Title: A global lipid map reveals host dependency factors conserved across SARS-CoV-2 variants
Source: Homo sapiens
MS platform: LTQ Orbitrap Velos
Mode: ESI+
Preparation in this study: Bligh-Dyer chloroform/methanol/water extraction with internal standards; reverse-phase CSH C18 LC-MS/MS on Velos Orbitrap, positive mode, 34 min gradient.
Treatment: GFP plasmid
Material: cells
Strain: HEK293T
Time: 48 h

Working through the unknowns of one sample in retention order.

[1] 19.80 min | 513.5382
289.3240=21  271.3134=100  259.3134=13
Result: Likely inorganic or metal-containing ion. This scan alone may not settle the call.

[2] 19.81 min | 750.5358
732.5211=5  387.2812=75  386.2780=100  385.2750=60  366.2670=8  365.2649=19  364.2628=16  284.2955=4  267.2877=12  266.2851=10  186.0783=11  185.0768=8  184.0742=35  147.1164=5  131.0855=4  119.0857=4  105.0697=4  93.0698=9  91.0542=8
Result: Small ions: 93.0698 C7H9+, 91.0542 C7H7+. No formula scored well. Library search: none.

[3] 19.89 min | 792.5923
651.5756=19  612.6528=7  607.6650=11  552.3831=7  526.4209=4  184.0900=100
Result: Best ion formula, uncertain: C46H83NO7P+. This scan alone may not settle the call.
Peaks: 552.3831 = C31H55NO5P+
